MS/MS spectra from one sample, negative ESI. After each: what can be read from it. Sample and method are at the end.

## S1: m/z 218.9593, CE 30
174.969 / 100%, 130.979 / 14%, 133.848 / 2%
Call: Likely inorganic or metal-containing ion. It comes off at 3 s.

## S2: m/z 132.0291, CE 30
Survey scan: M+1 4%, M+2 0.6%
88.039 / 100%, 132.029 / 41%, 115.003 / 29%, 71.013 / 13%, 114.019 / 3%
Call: Neutral losses: NH3 to 115.003, CO2 to 88.039. It comes off at 22 s.

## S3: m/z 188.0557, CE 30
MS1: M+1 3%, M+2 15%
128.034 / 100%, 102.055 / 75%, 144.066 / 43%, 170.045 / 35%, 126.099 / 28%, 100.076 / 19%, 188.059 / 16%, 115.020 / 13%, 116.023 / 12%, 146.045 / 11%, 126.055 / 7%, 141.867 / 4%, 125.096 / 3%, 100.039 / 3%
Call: Neutral losses: H2O to 170.045, CO2 to 144.066, C2H4O2 to 128.034, C3H2O3 to 102.055. It comes off at 22 s.

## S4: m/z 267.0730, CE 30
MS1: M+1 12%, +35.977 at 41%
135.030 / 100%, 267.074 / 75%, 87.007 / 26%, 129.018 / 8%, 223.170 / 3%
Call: Neutral losses: C5H8O4 to 135.030. Candidate ion formulas, none certain: C9H15O9- (48% of fragment height). It comes off at 23 s.

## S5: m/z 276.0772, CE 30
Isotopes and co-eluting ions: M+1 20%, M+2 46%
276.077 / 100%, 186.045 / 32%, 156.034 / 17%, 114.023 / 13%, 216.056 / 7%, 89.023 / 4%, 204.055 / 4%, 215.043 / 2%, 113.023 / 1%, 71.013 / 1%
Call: Neutral losses: C2H4O2 to 216.056, C6H10O5 to 114.023. It comes off at 23 s.

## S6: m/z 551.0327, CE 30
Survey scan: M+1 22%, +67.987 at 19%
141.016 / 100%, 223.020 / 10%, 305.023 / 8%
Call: Reads as salt cluster ion (C14H21O14Na6-). It comes off at 26 s.

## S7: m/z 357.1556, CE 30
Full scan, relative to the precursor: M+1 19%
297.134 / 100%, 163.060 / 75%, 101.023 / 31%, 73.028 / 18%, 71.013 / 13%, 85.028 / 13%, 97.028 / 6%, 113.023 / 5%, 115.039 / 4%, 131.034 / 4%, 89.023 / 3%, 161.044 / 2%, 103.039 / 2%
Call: Neutral losses: C2H4O2 to 297.134. C17H25O8-; most likely C15H22O6 as [M+CH3COO]-. No structure assigned. This ion alone may not settle the call. It comes off at 26 s.

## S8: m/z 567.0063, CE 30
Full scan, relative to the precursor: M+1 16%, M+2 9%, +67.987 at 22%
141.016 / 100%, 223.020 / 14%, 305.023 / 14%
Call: Reads as salt cluster ion (C12H21O16PNa5-). It comes off at 26 s.

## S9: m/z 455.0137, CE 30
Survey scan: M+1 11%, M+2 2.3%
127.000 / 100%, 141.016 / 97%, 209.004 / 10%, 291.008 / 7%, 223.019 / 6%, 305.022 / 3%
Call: Reads as magnesium adduct ion (MgC16H15O12S-). It comes off at 26 s.

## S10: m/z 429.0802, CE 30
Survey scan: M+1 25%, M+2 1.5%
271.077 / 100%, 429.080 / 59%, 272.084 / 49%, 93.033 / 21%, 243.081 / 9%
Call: Assigned ions: 271.077 C19H11O2-, 243.081 C18H11O-. [M-H]- of C25H18O5S; a weak lead is O=C1C=CC(=C(c2ccc(O)cc2)c2ccccc2S(=O)(=O)Oc2ccccc2)C=C1 or something close to it. It comes off at 31 s.
Ranked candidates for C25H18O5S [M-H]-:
  O=C1C=CC(=C(c2ccc(O)cc2)c2ccccc2S(=O)(=O)Oc2ccccc2)C=C1 42%
  O=S1(=O)OC(c2ccc(O)cc2)(c2ccc(O)cc2)c2cccc(-c3ccccc3)c21 (in silico) 3%
  O=S(=O)(O)c1ccc2c(c1)C(c1ccc(O)cc1)(c1ccc(O)cc1)c1ccccc1-2 (in silico) 3%
  none of these 52%

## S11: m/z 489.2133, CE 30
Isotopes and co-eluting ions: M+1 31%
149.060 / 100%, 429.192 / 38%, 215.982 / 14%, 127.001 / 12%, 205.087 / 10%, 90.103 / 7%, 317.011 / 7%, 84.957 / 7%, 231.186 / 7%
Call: Neutral losses: C2H4O2 to 429.192. Fragment formulas: 429.192 C24H29O7-, 205.087 C12H13O3-. Ion formula probably C26H33O9-. It comes off at 32 s.

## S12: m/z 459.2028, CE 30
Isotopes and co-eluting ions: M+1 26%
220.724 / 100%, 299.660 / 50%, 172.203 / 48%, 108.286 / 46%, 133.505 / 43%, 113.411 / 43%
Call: Ion formula probably C25H31O8-. A better scan would help confirm this. Some main peaks are unassigned, so the spectrum may be mixed. It comes off at 36 s.

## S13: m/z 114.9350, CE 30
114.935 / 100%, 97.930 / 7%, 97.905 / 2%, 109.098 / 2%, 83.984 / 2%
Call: Likely inorganic or metal-containing ion. It comes off at 38 s.

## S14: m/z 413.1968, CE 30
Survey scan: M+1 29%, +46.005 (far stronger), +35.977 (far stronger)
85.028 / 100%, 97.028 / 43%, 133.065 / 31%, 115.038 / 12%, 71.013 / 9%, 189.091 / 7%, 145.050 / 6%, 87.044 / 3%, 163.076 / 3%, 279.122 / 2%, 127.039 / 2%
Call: Ion formula probably C24H29O6-. This ion alone may not settle the call. It comes off at 40 s.

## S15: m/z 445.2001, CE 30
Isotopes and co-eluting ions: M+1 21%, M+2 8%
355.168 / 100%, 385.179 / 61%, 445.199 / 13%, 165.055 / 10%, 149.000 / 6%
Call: Neutral losses: C2H4O2 to 385.179. It comes off at 41 s.

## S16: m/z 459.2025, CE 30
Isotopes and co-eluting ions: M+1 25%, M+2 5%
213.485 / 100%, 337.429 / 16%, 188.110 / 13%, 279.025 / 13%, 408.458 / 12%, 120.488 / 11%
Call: Ion formula probably C25H31O8-. A better scan would help confirm this. Some main peaks are unassigned, so the spectrum may be mixed. It comes off at 41 s.

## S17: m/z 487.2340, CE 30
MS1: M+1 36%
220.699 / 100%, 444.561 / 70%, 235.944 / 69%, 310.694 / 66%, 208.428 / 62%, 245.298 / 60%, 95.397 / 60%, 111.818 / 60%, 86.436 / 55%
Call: Ion formula probably C27H35O8-. A better scan would help confirm this. Some main peaks are unassigned, so the spectrum may be mixed. It comes off at 44 s.

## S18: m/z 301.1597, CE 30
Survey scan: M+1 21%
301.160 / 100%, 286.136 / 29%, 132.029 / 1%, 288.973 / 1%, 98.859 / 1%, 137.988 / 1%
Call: Candidate ion formulas, none certain: C22H21O- (60% of fragment height); C14H25N2O3S- (60% of fragment height). It comes off at 76 s.

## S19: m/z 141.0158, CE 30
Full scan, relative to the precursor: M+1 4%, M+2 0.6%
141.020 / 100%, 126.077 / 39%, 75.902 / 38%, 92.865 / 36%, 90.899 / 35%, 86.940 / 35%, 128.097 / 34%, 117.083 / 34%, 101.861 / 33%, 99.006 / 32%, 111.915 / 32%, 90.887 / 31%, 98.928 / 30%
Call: Likely inorganic or metal-containing ion. It comes off at 96 s.

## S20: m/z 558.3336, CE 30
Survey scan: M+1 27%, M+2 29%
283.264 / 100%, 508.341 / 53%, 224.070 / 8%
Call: Likely the lipid LPC 18:0 (C26H54NO7P, [M+Cl]-). It comes off at 123 s.

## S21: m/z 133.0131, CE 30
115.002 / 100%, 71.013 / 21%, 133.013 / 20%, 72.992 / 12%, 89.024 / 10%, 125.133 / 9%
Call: Neutral losses: H2O to 115.002, CO2 to 89.024, C2H4O2 to 72.992. It comes off at 124 s.

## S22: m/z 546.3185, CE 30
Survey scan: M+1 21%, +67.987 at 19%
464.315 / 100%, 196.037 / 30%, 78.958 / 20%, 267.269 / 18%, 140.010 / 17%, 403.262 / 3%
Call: Candidate ion formulas, none certain: C29H44N3O7- (79% of fragment height). It comes off at 143 s.

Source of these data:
Species: Homo sapiens
Instrument: Thermo Q Exactive HF hybrid Orbitrap
Preparation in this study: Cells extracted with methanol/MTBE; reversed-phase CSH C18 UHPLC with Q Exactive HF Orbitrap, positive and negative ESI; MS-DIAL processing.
Time: 12 days
Genotype: HADHA mutant
Material: iPSC-derived cardiomyocytes
Mass range: lowmz
Treatment: fatty acid supplementation
Method: reversed phase C18, negative mode
Study: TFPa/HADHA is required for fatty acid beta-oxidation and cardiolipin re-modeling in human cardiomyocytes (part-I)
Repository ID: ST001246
